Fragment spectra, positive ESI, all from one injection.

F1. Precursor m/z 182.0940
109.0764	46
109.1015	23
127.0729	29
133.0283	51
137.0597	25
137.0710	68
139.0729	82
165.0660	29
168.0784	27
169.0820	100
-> Low-mass fragments fit 137.0710 C7H9N2O+, 109.1015 C8H13+, 109.0764 C6H9N2+. No confident formula. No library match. Eluted at 71 s.

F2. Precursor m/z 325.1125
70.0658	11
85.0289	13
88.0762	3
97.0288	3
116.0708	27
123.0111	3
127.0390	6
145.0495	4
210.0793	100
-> Low-mass fragments fit 127.0390 C6H7O3+, 116.0708 C5H10NO2+, 85.0289 C4H5O2+. No confident formula. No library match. Eluted at 71 s.

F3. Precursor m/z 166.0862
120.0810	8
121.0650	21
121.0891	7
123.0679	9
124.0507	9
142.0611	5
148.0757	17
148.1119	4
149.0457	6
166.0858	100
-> Ion C9H12NO2+, likely [M+H]+ of C9H11NO2; structure open. (p = 0.85). Eluted at 75 s.
Peaks:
- 120.0810 C8H10N+
- 121.0650 C8H9O+
- 121.0891 C8H11N+•
- 123.0679 C7H9NO+•
- 148.0757 C9H10NO+
- 166.0858 precursor
Ranked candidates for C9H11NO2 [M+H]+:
- Methacetin, COc1ccc(NC(C)=O)cc1: 14%
- not listed: 86%

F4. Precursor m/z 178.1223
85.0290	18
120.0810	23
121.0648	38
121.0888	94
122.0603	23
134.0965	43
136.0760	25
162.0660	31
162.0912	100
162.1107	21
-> Tentative composition C11H16NO+. (p = 0.59). Eluted at 76 s.
Peaks:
- 120.0810 C8H10N+
- 121.0648 C8H9O+
- 121.0888 C8H11N+•
- 122.0603 C7H8NO+
- 134.0965 C9H12N+
- 136.0760 C8H10NO+
- 162.0912 C10H12NO+

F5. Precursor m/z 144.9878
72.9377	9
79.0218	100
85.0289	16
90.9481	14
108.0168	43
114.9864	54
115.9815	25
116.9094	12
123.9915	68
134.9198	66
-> No confident formula. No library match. Eluted at 81 s.

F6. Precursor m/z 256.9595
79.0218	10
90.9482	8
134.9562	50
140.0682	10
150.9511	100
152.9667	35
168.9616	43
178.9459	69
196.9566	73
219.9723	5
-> Likely inorganic or metal-containing ion. (p = 0.80). Eluted at 86 s.

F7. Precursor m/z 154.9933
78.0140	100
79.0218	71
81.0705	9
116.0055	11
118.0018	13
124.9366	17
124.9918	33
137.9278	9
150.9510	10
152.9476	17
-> No confident formula. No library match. Eluted at 87 s.

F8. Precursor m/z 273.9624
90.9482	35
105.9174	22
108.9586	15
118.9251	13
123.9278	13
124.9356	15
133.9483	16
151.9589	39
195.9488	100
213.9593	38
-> Likely inorganic or metal-containing ion. (p = 0.80). Eluted at 87 s.

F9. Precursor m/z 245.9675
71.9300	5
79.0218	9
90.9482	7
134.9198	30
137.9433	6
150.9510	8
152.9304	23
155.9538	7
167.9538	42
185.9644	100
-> Likely inorganic or metal-containing ion. (p = 0.80). Eluted at 88 s.

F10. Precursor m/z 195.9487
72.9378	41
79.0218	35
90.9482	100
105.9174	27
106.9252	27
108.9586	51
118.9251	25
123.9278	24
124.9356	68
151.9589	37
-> Likely inorganic or metal-containing ion. (p = 0.80). Eluted at 88 s.

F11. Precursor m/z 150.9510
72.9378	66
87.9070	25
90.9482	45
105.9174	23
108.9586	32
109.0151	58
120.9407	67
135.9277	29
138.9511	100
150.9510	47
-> Probably not a sample metabolite as such: iron adduct ion, FeC2H7O2S+. (p = 0.96). Eluted at 89 s.

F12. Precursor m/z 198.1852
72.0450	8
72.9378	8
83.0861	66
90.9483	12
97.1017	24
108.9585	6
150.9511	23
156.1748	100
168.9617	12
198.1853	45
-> Tentative composition C12H24NO+. This spectrum alone may not be enough to confirm it. (p = 0.84). Eluted at 89 s.
Peaks:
- 72.0450 C3H6NO+
- 83.0861 C6H11+
- 97.1017 C7H13+
- 156.1748 C10H22N+
- 198.1853 precursor

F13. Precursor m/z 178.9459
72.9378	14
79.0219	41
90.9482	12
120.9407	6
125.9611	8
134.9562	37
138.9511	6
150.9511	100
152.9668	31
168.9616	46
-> Likely inorganic or metal-containing ion. (p = 0.80). Eluted at 90 s.

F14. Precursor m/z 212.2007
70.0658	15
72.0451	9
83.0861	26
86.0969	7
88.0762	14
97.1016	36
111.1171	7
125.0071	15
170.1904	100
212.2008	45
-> Ion C13H26NO+, likely [M+H]+ of C13H25NO; structure open. (p = 0.87). Eluted at 91 s.
Peaks:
- 70.0658 C4H8N+
- 72.0451 C3H6NO+
- 83.0861 C6H11+
- 86.0969 C5H12N+
- 88.0762 C4H10NO+
- 97.1016 C7H13+
- 111.1171 C8H15+
- 170.1904 C11H24N+
- 212.2008 precursor
Ranked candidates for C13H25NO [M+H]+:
- N-undec-10-enylacetamide, C=CCCCCCCCCCNC(C)=O: 26%
- not listed: 74%

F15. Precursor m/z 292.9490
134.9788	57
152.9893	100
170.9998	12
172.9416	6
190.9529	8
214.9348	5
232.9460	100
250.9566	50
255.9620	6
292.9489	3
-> Likely inorganic or metal-containing ion. (p = 0.80). Eluted at 92 s.

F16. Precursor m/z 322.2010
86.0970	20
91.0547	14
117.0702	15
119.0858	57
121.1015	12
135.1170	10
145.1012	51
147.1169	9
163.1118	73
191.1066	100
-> Tentatively CFA-L-isoleucine, CCC1C=C(C(=O)NC(C(=O)O)C(C)CC)C2CCC(=O)C2C1 or a related isomer (C18H27NO4, [M+H]+). (p = 0.54). Eluted at 92 s.
Peaks:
- 86.0970 C5H12N+
- 91.0547 C7H7+
- 117.0702 C9H9+
- 119.0858 C9H11+
- 121.1015 C9H13+
- 135.1170 C10H15+
- 145.1012 C11H13+
- 147.1169 C11H15+
- 163.1118 C11H15O+
- 191.1066 C12H15O2+
Ranked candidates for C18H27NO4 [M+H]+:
- CFA-L-isoleucine, CCC1C=C(C(=O)NC(C(=O)O)C(C)CC)C2CCC(=O)C2C1: 54%
- not listed: 46%

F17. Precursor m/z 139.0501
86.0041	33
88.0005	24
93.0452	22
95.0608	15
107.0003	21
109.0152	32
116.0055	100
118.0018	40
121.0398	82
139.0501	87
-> [M+H]+ of C6H6N2O2; best candidate, uncertain: Urocanic acid, O=C(O)C=Cc1cnc[nH]1. Eluted at 93 s.

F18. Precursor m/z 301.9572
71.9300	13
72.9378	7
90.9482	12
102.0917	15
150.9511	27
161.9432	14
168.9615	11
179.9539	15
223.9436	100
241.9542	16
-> Likely inorganic or metal-containing ion. (p = 0.80). Eluted at 94 s.

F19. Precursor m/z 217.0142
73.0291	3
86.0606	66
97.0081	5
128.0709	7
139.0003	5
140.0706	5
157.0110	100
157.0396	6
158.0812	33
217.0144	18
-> Tentative composition C6H10NaO5S+. This spectrum alone may not be enough to confirm it. (p = 0.67). Eluted at 95 s.
Peaks:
- 97.0081 C3H6NaS+
- 139.0003 C4H4NaO4+
- 157.0110 C4H6NaO5+
- 217.0144 precursor

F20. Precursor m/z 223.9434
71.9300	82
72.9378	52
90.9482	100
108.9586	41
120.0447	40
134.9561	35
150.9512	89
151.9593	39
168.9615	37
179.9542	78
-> Likely inorganic or metal-containing ion. (p = 0.80). Eluted at 95 s.

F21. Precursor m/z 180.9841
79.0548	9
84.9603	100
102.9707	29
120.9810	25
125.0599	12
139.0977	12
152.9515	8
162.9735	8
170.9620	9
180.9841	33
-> Probably not a sample metabolite as such: calcium adduct ion, CaC3H9O4S+. (p = 0.82). Eluted at 96 s.

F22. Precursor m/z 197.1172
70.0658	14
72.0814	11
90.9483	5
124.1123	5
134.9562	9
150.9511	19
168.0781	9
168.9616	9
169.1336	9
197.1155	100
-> Low-mass fragments fit 124.1123 C8H14N+. No confident formula. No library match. Eluted at 97 s.

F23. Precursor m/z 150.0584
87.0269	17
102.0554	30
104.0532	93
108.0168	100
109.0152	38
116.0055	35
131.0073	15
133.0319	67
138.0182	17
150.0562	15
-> The ion is C5H12NO2S+. Eluted at 97 s.

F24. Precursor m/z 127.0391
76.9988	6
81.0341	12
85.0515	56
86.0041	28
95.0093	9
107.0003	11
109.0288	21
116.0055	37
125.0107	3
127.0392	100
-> The ion is C6H7O3+. Eluted at 97 s.

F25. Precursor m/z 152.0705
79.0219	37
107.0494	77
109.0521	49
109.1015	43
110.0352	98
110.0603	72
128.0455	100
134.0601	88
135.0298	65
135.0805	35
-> Ion C8H10NO2+, likely [M+H]+ of C8H9NO2; structure open. Eluted at 98 s.

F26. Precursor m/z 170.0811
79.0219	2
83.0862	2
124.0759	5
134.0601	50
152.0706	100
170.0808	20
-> [M+H]+ of C8H11NO3, probably pyridoxine, Cc1ncc(CO)c(CO)c1O. Likely class: Pyridines and derivatives. (p = 0.89). Eluted at 99 s.
Peaks:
- 124.0759 C7H10NO+
- 134.0601 C8H8NO+
- 152.0706 C8H10NO2+
- 170.0808 precursor
Ranked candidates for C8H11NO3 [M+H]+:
- pyridoxine, Cc1ncc(CO)c(CO)c1O: 89%
- not listed: 11%

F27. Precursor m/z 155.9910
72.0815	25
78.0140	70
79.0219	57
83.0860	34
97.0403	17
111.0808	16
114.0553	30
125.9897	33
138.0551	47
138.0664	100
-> No confident formula. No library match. Eluted at 100 s.

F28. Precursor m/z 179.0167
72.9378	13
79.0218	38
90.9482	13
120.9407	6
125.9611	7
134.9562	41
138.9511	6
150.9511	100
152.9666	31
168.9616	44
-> Likely inorganic or metal-containing ion. (p = 0.80). Eluted at 101 s.

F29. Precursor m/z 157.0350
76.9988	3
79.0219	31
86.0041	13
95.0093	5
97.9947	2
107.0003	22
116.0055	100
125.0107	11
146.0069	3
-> Tentative composition C4H13O2S2+. This spectrum alone may not be enough to confirm it. Some main peaks are unassigned, so the spectrum may be mixed. Eluted at 103 s.

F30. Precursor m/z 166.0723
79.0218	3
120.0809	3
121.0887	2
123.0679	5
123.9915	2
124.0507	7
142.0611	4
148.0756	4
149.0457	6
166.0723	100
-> Ion C6H8N5O+, likely [M+H]+ of C6H7N5O; structure open. Eluted at 105 s.

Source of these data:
MS platform: Q Exactive
Sample: medium: OBA agar; run type: medium control; extract: ethyl acetate
Study: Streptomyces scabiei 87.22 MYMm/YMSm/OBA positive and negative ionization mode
Tags: plant pathogen Streptomyces scabiei
